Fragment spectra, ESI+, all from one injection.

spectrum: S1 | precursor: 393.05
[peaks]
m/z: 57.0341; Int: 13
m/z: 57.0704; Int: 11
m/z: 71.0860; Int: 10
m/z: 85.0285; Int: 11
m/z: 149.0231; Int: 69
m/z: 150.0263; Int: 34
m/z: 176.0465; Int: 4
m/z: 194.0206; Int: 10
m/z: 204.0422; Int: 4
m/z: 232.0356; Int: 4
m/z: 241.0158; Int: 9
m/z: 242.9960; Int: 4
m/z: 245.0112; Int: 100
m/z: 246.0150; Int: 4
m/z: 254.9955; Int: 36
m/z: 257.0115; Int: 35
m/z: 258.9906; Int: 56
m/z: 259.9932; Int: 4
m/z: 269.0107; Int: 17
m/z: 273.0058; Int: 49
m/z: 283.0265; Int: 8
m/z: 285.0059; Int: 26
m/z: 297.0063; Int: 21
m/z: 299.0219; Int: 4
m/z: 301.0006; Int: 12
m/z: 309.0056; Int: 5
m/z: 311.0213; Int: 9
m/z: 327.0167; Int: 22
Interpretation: Likely metal adduct ion. Confidence 0.60. Retention time: 1.0 min.

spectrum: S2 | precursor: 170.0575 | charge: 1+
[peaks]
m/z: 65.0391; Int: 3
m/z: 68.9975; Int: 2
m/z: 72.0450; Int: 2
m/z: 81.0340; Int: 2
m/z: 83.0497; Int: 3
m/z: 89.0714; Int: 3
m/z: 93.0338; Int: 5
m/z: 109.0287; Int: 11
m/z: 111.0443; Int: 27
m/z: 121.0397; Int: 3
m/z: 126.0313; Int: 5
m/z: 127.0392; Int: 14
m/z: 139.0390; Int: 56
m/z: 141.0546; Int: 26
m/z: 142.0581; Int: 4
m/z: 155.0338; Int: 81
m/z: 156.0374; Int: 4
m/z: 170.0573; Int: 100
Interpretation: Small ions: 155.0338 C7H7O4+, 139.0390 C7H7O3+, 111.0443 C6H7O2+. Retention time: 0.9 min.

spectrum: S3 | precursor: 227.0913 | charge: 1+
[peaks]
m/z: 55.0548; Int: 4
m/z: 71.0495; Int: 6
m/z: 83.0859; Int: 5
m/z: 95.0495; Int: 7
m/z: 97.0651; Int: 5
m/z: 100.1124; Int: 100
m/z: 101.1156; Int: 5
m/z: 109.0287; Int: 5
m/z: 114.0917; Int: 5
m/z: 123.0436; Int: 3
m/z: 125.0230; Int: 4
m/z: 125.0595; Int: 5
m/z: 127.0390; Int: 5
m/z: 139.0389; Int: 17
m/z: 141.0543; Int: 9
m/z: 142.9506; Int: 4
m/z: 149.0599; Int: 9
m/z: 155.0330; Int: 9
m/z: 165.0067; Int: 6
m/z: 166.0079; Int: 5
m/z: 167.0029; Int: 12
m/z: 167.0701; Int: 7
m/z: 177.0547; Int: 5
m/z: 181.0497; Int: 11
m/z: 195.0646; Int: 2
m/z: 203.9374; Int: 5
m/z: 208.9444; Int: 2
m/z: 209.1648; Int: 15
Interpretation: Small ions: 139.0389 C7H7O3+, 95.0495 C6H7O+, 71.0495 C4H7O+. Retention time: 1.3 min.

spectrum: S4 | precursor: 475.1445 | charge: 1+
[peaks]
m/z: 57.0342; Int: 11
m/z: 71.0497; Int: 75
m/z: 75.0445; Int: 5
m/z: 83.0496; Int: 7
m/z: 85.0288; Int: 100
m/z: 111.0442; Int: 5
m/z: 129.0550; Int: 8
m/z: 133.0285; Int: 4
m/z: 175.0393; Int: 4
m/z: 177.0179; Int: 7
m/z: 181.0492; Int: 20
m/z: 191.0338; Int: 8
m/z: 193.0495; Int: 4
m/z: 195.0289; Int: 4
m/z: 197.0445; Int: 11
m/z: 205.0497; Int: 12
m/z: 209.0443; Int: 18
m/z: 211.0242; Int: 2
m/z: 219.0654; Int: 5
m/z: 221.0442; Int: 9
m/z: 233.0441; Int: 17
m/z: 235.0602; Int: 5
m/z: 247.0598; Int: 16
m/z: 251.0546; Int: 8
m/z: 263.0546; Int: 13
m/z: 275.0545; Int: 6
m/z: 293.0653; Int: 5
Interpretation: Small ions: 129.0550 C6H9O3+, 85.0288 C4H5O2+, 71.0497 C4H7O+. Retention time: 1.3 min.

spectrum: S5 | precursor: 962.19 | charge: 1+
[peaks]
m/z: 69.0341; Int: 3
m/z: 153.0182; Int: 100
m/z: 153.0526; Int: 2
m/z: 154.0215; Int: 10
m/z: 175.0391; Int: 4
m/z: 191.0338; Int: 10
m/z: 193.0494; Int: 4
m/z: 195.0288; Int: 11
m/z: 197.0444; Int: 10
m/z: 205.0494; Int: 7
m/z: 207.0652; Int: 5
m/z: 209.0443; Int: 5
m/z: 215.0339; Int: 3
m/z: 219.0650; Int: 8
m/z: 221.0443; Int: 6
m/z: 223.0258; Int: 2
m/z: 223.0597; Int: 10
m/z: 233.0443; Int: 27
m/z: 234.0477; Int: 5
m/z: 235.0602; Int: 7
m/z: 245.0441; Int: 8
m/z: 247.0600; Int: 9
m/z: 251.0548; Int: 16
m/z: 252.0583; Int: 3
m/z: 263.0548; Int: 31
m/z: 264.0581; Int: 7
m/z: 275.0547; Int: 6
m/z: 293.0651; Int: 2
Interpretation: The ion is C42H41O26+. The selected precursor is its M+1 isotope peak. Confidence 0.93. Retention time: 1.7 min.

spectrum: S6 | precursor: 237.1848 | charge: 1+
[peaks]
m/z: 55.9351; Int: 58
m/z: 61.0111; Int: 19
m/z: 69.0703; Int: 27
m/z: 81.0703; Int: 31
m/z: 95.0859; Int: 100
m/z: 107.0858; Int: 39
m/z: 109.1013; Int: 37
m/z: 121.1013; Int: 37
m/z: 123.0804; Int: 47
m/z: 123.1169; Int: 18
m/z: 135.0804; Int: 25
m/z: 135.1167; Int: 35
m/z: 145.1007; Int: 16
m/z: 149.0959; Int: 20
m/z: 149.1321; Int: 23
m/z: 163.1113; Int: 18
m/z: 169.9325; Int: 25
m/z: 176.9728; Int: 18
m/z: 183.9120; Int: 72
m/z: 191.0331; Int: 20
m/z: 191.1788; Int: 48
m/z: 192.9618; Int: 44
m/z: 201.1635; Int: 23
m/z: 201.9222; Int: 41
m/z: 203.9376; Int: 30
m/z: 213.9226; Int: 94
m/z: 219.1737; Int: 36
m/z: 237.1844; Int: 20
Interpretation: Small ions: 123.0804 C8H11O+, 107.0858 C8H11+, 95.0859 C7H11+. Retention time: 1.2 min.

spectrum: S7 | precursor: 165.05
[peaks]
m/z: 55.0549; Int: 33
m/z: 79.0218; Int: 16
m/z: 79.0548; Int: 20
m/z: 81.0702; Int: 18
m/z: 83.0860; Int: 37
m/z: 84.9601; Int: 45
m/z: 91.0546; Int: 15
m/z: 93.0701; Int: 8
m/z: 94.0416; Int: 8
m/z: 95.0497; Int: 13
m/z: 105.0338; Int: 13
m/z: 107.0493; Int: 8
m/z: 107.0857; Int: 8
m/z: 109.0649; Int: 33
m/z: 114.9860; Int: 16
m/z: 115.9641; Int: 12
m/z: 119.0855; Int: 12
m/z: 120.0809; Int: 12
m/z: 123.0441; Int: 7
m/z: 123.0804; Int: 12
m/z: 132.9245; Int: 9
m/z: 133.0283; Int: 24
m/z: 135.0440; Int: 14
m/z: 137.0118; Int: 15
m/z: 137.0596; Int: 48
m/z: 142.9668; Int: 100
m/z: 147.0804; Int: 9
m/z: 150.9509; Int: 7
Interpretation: Small ions: 91.0546 C7H7+, 79.0548 C6H7+. Retention time: 1.6 min.

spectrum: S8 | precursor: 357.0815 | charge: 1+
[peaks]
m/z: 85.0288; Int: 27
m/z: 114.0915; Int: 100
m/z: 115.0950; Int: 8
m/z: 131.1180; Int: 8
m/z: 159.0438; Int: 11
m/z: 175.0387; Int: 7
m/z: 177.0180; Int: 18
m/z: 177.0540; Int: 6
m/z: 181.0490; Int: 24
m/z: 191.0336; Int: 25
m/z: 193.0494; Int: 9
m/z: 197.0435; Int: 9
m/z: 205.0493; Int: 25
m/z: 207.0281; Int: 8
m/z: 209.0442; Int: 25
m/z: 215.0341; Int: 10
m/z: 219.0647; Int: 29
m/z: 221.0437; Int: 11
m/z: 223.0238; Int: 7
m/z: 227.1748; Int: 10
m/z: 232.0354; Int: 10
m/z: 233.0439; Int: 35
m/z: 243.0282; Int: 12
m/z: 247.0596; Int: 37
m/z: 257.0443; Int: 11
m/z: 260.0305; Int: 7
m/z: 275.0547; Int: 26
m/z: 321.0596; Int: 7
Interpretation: Small ions: 131.1180 C6H15N2O+, 114.0915 C6H12NO+, 85.0288 C4H5O2+. Retention time: 1.6 min.

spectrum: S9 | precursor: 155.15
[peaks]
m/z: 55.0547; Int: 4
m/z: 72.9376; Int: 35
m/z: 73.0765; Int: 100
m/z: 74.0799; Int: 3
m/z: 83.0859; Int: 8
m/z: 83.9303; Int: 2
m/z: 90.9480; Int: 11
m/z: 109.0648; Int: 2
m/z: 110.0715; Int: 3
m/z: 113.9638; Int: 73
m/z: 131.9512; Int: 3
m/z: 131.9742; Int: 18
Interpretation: Unknown. Retention time: 1.4 min.

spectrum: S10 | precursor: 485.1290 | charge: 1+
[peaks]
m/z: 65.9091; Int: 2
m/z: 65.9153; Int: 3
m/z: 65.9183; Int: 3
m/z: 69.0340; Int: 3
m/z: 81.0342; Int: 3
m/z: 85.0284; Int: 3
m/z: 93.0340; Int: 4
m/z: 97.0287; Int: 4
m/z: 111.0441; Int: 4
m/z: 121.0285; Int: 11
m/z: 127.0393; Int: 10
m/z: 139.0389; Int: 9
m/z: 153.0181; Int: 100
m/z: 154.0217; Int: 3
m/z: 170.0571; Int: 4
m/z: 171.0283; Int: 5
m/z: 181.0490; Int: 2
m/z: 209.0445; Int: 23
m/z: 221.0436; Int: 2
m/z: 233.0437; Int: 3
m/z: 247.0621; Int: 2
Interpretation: Small ions: 153.0181 C7H5O4+, 139.0389 C7H7O3+, 127.0393 C6H7O3+. Retention time: 1.4 min.

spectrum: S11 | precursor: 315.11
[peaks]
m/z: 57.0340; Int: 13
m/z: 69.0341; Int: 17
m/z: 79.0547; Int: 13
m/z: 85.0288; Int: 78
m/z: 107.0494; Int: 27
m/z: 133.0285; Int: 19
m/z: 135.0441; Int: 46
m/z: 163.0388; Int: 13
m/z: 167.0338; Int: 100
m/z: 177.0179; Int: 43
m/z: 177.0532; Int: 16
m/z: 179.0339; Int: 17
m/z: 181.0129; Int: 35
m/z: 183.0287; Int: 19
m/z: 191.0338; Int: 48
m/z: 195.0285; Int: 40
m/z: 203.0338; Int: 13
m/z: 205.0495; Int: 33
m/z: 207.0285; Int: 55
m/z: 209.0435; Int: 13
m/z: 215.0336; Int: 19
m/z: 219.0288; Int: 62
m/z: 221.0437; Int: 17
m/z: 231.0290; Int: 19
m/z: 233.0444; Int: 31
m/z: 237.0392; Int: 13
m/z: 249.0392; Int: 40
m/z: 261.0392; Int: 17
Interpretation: Likely calcium adduct ion: CaC11H21N3O5+. Confidence 0.62. Retention time: 0.9 min.

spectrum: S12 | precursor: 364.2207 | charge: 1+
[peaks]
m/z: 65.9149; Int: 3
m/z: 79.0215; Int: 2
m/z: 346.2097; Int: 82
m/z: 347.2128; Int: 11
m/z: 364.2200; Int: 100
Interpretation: Unassigned. Retention time: 1.5 min.

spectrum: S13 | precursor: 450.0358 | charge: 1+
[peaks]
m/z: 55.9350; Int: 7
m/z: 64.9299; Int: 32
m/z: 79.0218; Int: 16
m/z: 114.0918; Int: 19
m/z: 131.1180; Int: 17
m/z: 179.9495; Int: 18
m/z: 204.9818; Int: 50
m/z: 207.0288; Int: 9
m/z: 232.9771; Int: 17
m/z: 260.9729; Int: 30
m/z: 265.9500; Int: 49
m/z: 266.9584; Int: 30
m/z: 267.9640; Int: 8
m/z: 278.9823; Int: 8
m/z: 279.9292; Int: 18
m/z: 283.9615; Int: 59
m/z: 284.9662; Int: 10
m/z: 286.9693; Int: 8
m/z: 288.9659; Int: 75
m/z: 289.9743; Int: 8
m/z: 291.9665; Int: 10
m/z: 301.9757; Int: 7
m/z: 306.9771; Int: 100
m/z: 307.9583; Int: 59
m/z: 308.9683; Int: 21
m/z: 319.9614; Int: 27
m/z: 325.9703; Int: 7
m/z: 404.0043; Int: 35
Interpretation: Likely inorganic or metal-containing ion. Confidence 0.80. Retention time: 0.9 min.

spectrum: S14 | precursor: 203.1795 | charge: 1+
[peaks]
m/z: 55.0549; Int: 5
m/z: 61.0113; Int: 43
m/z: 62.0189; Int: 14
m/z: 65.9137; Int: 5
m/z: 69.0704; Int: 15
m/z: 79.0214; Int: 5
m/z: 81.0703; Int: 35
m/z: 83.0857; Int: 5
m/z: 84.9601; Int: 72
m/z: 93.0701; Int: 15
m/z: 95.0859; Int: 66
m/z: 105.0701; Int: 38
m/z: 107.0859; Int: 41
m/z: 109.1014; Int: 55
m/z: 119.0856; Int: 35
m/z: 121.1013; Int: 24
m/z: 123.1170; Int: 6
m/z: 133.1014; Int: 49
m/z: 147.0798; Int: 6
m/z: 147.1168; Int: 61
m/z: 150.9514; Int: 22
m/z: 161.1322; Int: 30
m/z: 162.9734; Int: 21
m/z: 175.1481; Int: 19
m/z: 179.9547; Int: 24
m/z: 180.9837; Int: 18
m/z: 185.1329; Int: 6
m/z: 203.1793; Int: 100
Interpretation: Small ions: 147.1168 C11H15+, 109.1014 C8H13+, 95.0859 C7H11+. Retention time: 1.1 min.

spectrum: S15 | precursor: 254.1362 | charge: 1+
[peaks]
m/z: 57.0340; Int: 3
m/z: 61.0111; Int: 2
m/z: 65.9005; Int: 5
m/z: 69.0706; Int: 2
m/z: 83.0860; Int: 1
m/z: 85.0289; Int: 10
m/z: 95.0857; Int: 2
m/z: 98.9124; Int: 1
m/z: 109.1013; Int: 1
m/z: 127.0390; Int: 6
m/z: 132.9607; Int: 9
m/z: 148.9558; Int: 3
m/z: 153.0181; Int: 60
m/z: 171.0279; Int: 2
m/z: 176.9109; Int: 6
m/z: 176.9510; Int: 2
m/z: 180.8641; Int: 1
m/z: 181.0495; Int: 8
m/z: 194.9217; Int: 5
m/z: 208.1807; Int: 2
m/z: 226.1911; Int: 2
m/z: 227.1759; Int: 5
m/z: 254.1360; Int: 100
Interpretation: Small ions: 85.0289 C4H5O2+. Retention time: 1.4 min.

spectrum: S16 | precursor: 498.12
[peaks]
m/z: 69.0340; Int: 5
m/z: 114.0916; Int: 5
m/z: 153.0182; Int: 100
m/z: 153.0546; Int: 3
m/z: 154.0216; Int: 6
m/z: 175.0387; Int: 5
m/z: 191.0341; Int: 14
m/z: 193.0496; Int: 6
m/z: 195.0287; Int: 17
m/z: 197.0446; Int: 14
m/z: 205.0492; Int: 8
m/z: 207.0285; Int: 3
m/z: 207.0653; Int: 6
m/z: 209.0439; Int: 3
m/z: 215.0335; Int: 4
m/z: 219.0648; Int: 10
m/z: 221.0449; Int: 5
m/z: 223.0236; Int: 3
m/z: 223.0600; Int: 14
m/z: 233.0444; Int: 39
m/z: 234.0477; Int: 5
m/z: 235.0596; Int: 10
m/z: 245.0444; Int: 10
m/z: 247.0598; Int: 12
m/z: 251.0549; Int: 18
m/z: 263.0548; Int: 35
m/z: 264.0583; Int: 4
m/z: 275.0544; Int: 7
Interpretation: Small ions: 114.0916 C6H12NO+, 69.0340 C4H5O+. Retention time: 1.7 min.

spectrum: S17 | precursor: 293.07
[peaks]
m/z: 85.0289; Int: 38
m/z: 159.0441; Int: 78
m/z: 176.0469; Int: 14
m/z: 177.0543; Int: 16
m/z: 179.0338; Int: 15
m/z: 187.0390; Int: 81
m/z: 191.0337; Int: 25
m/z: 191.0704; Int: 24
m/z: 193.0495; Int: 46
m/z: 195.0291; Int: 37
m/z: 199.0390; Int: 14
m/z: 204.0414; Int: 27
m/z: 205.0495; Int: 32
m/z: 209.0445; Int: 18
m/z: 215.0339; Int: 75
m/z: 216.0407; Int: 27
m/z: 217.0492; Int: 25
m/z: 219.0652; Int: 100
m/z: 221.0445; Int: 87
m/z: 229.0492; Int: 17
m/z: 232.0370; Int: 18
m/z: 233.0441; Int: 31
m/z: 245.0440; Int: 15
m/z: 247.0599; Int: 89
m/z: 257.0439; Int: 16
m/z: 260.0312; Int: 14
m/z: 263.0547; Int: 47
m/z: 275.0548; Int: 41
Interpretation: Likely metal adduct ion. Confidence 0.71. Retention time: 1.2 min.

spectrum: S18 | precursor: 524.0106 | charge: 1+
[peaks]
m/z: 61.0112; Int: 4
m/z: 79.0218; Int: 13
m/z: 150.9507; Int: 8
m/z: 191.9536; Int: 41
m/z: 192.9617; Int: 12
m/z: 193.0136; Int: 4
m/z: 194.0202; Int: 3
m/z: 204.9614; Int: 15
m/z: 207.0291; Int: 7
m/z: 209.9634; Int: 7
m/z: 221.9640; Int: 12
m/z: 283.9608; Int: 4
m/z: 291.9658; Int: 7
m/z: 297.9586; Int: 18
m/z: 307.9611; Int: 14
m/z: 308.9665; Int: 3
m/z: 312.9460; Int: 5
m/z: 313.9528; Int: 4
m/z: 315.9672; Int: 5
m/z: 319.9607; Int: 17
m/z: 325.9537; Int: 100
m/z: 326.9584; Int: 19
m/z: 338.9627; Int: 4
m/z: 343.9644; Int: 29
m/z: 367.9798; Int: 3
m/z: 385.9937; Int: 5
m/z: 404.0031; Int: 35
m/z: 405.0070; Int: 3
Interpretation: Likely inorganic or metal-containing ion. Confidence 0.80. Retention time: 0.9 min.

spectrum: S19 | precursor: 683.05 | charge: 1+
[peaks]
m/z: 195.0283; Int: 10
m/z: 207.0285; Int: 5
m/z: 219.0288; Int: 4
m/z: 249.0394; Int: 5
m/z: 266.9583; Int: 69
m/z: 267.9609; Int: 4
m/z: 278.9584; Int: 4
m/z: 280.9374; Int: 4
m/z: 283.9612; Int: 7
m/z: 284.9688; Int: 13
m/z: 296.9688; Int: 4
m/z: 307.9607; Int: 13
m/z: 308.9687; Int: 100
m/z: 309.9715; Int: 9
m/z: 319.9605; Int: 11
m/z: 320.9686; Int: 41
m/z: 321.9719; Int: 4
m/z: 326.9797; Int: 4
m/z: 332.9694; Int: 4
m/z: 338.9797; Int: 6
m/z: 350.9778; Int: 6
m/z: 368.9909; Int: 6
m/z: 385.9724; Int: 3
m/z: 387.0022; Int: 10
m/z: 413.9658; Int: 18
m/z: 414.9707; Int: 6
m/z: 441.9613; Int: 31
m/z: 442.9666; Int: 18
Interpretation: Likely inorganic or metal-containing ion. Confidence 0.80. Retention time: 0.8 min.

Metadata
Organism or sample type: Euphorbiaceae
Instrument: Q-Exactive Plus
Preparation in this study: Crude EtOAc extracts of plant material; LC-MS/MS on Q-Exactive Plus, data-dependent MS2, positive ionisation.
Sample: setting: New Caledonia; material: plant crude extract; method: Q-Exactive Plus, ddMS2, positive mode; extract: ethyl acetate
Study: New Caledonian Euphorbiaceae part2
